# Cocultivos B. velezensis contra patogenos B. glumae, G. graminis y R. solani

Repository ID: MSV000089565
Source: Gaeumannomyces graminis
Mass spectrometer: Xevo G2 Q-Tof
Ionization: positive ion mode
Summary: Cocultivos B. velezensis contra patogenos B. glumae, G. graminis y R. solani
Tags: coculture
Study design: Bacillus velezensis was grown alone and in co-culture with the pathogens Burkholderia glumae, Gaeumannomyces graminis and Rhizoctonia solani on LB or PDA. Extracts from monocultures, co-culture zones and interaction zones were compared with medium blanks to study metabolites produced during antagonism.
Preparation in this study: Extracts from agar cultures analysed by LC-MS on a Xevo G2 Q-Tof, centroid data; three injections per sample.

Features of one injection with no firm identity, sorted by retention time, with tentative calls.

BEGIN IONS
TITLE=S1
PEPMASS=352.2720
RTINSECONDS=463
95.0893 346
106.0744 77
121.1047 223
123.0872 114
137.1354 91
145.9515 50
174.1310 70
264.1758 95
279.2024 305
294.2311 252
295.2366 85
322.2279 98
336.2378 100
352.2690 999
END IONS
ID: No confident formula. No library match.

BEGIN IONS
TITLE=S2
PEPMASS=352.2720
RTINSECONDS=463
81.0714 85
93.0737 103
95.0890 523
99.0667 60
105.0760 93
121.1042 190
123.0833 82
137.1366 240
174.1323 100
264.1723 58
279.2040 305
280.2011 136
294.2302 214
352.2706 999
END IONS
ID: By mass alone: 99.0667 C3H7N4+. No confident formula. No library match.

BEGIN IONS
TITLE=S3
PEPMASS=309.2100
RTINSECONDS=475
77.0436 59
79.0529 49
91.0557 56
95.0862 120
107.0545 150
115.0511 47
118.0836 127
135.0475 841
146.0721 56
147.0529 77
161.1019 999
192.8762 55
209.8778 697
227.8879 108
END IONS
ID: By mass alone: 146.0721 C8H8N3+, 95.0862 C7H11+. No confident formula. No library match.

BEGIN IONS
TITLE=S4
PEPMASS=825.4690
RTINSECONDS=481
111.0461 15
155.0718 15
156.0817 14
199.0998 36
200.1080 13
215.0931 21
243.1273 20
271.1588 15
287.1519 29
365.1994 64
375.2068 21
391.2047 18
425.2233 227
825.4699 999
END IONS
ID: By mass alone: 156.0817 C11H10N+, 155.0718 C8H11O3+. No confident formula. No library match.

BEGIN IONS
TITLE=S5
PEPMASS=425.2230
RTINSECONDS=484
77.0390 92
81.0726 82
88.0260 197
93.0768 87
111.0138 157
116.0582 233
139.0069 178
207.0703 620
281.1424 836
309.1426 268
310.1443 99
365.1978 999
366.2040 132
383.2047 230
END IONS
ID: By mass alone: 77.0390 C6H5+. No confident formula. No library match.

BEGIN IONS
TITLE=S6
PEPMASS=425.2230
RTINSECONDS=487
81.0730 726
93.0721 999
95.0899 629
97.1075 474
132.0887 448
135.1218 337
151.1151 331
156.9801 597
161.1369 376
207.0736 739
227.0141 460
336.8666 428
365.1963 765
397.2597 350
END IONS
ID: No confident formula. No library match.

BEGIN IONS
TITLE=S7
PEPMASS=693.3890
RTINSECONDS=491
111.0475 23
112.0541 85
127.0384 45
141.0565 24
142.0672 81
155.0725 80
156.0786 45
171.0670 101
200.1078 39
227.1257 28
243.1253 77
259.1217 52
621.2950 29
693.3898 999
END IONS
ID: No confident formula. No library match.

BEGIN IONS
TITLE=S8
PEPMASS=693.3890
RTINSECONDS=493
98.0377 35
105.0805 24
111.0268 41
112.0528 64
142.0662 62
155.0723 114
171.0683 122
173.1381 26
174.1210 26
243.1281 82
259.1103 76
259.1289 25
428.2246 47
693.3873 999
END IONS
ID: By mass alone: 142.0662 C10H8N+. No confident formula. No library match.

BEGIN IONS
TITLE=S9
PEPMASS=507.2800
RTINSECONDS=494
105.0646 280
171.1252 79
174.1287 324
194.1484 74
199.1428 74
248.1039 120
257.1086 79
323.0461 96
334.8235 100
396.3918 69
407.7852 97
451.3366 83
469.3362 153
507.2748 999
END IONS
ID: By mass alone: 174.1287 C12H16N+, 171.1252 C7H15N4O+. No confident formula. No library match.

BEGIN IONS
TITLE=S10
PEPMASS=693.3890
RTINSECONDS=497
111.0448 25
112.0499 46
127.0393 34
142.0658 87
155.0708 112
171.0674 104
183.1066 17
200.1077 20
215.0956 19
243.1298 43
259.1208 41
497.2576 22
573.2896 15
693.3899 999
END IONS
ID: By mass alone: 142.0658 C10H8N+, 111.0448 C6H7O2+. No confident formula. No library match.

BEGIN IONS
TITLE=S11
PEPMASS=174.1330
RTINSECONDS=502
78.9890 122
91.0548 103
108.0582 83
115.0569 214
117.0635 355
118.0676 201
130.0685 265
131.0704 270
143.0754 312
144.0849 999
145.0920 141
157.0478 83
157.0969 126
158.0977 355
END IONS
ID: No confident formula. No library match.

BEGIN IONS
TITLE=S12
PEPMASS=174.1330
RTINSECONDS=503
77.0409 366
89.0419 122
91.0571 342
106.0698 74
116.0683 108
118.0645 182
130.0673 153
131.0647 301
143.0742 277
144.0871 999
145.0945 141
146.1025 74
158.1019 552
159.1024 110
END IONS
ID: No confident formula. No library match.

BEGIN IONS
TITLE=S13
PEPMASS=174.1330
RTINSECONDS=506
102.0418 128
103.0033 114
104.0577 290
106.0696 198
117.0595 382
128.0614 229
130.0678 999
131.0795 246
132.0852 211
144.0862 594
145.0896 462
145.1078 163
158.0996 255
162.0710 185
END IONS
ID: Neutral losses: C3H6 to 132.0852, C5H8 to 106.0696. No confident formula. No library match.

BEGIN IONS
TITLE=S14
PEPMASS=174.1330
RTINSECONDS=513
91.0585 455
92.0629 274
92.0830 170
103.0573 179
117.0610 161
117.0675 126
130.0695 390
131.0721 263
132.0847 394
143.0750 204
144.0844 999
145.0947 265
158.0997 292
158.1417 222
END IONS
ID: Neutral losses: C3H6 to 132.0847. No confident formula. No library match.

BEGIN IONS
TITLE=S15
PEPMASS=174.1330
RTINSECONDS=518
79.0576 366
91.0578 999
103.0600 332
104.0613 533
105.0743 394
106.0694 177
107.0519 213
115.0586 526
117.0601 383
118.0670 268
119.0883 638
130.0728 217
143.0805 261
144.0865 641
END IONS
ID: Neutral losses: C3H9N to 115.0586, C5H8 to 106.0694. No confident formula. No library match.

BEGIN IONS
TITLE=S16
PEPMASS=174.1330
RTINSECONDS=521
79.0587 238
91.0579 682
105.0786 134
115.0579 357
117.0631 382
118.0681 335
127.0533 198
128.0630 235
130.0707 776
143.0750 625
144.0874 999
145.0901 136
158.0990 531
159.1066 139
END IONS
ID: Neutral losses: C3H9N to 115.0579. No confident formula. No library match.

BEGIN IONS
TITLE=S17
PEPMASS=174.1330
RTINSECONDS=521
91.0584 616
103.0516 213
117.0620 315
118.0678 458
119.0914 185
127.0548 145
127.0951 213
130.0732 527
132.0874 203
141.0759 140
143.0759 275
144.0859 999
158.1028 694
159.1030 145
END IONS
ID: Best ion formula, uncertain: C9H20NS+. This spectrum alone may not be enough to confirm it.

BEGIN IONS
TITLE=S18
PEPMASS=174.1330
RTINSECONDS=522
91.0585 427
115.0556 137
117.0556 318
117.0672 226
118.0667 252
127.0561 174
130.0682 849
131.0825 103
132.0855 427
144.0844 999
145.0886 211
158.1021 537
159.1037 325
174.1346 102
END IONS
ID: Neutral losses: C3H6 to 132.0855. No confident formula. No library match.

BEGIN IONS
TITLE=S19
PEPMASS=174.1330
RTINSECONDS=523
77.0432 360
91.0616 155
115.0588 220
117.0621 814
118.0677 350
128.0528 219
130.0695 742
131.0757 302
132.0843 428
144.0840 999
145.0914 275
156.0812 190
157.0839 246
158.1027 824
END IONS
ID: Neutral losses: C3H9N to 115.0588. No confident formula. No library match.

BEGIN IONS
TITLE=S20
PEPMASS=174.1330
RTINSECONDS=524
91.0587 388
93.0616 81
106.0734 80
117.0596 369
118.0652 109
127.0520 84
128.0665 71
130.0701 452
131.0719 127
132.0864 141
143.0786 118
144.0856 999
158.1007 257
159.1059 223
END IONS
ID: Neutral losses: C3H6 to 132.0864. Tentative formulas, best first: C9H20NS+ (39% of fragment height). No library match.

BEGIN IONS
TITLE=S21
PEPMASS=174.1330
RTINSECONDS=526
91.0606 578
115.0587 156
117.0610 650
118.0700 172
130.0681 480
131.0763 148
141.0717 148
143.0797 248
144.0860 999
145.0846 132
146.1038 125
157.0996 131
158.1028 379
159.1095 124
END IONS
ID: Neutral losses: C4H8 to 118.0700, C3H9N to 115.0587. No confident formula. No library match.

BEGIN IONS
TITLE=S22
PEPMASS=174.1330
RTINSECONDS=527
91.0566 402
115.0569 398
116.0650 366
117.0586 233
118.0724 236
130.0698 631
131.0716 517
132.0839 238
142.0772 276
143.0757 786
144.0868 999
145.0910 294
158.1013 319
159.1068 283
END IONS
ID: Best ion formula, uncertain: C9H20NS+. This spectrum alone may not be enough to confirm it.

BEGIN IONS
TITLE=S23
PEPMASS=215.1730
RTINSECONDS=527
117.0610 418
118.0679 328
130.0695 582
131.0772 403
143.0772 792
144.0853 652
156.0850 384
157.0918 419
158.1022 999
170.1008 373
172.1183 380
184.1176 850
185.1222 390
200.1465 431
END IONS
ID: No confident formula. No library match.

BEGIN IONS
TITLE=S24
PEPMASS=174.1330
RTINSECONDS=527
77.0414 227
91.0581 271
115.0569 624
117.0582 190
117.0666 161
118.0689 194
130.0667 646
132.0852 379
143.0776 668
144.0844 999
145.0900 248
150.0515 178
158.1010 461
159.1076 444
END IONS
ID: Neutral losses: C3H6 to 132.0852, C4H8 to 118.0689. No confident formula. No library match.

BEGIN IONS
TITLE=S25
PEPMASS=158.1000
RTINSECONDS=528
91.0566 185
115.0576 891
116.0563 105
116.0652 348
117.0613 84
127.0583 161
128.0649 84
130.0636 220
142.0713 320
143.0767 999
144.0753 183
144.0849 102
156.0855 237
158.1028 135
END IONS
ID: Neutral losses: CH5N to 127.0583. No confident formula. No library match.

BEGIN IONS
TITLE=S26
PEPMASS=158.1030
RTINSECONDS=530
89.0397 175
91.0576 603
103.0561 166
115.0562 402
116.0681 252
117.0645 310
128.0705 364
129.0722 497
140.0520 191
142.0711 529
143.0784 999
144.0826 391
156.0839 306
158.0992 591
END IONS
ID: No confident formula. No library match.

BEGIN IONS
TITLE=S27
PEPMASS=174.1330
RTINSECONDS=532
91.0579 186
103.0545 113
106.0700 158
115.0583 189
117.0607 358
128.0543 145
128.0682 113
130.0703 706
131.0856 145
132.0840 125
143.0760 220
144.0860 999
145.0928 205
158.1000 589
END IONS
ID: Neutral losses: C3H9N to 115.0583, C5H8 to 106.0700. No confident formula. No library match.

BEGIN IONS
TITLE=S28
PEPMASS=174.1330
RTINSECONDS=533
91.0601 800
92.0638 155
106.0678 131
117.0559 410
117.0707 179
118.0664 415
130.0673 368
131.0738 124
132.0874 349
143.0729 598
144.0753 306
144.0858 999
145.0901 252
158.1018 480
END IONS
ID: No confident formula. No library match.

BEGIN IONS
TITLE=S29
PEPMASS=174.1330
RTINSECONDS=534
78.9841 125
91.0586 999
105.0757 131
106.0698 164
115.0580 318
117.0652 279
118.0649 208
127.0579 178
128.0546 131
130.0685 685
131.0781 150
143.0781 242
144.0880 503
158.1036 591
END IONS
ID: Neutral losses: C3H9N to 115.0580, C5H8 to 106.0698. No confident formula. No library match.
